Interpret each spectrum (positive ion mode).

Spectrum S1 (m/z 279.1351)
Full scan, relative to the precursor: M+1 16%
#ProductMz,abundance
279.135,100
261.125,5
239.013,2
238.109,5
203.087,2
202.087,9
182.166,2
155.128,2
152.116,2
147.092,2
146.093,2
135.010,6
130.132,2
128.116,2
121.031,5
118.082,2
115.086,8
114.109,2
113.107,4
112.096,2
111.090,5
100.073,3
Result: Mass differences fit H2O to 261.125, C5H8O4 to 147.092. Tentative formulas, best first: C11H23N2O4S+ (score 0.62, explains 41%). If right, neutral C11H22N2O4S, [M+H]+. If C11H23N2O4S+: fragments: 261.125 C11H21N2O3S+, 238.109 C9H20NO4S+, 202.087 C9H16NO2S+, 135.010 C4H7O3S+, 121.031 C4H9O2S+, 115.086 C5H11N2O+, 113.107 C6H13N2+, 111.090 C6H11N2+. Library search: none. Retention time: 6.0 min. Energy setting: 20.

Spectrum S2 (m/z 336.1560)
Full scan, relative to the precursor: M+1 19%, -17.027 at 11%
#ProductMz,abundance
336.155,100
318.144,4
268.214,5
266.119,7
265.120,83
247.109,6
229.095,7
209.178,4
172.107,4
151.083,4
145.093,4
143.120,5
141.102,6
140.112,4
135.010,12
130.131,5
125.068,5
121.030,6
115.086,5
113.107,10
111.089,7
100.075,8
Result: Tentative formulas, best first: C13H26N3O5S+ (score 0.57, explains 48%). If right, neutral C13H25N3O5S, [M+H]+. If C13H26N3O5S+: assigned ions: 318.144 C13H24N3O4S+, 265.120 C10H21N2O4S+, 247.109 C10H19N2O3S+, 172.107 C7H14N3O2+, 141.102 C7H13N2O+, 135.010 C4H7O3S+, 121.030 C4H9O2S+, 115.086 C5H11N2O+, 113.107 C6H13N2+, 100.075 C5H10NO+. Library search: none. Retention time: 6.1 min. Energy setting: 24.

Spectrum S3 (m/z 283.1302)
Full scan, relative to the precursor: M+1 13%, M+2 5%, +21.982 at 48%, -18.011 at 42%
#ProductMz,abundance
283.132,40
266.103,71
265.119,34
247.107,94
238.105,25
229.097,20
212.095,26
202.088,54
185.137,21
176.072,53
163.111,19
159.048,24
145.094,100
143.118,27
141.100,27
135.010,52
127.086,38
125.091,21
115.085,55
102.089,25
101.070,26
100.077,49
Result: Best ion formula, uncertain: C10H23N2O5S+. This scan alone may not settle the call. Retention time: 6.2 min. Energy setting: 20.

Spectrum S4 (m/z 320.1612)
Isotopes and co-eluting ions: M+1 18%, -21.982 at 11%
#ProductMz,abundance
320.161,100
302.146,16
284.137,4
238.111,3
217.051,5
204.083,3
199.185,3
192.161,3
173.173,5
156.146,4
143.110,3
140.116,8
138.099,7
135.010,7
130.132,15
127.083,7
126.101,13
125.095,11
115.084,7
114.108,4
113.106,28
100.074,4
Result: By mass alone: 126.101 C6H12N3+, 125.095 C8H13O+, 113.106 C6H13N2+. No formula scored well. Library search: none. Retention time: 5.9 min. Energy setting: 23.

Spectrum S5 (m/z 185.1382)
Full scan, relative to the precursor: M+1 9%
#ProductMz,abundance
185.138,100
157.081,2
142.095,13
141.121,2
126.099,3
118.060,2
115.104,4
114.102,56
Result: By mass alone: 114.102 C5H12N3+. Tentative formulas, best first: C8H17N4O+ (score 0.33, explains 33%). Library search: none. Retention time: 6.0 min. Energy setting: 12.

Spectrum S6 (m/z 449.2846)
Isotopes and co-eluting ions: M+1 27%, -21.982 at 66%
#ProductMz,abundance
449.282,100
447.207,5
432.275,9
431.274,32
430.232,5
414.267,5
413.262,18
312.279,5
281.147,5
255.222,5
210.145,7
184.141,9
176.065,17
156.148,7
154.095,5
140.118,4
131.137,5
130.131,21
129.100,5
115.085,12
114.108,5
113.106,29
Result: Mass differences fit H2O to 431.274, 2 H2O to 413.262. By mass alone: 156.148 C8H18N3+, 113.106 C6H13N2+. No formula scored well. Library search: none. Retention time: 5.9 min. Energy setting: 33.

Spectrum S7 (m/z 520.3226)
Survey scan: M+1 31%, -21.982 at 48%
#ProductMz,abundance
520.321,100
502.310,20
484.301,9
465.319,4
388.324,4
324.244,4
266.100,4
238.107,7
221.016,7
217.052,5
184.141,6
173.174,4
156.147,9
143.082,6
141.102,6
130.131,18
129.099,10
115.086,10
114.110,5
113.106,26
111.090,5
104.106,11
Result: Mass differences fit H2O to 502.310, 2 H2O to 484.301. By mass alone: 173.174 C8H21N4+, 115.086 C5H11N2O+, 113.106 C6H13N2+, 111.090 C6H11N2+, 104.106 C5H14NO+. Possible markers: 104.106 (choline). No formula scored well. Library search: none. Retention time: 5.9 min. Energy setting: 39.

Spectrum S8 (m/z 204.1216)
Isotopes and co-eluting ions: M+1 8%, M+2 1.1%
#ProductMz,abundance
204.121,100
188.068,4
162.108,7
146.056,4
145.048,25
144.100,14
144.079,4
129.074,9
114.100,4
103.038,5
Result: C9H18NO4+; most likely C9H18NO4 as [M]+. No structure assigned. Retention time: 6.0 min. Energy setting: 14.
Candidates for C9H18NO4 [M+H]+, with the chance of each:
- Acetylcarnitine, CC(=O)OC(CC(=O)O)C[N+](C)(C)C: 0.11
- something else: 0.89
Peaks:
- 103.038: C4H7O3+ (loss of C5H11NO)
- 144.100: C7H14NO2+ (loss of C2H4O2)
- 145.048: C6H9O4+ (loss of C3H9N)
- 204.121: C9H18NO4+ precursor

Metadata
Organism or sample type: Homo sapiens
Acquired on: Agilent 6550 QTOF
Clinical group: unexplained infertility
Method: HILIC positive mode
Material: follicular fluid
This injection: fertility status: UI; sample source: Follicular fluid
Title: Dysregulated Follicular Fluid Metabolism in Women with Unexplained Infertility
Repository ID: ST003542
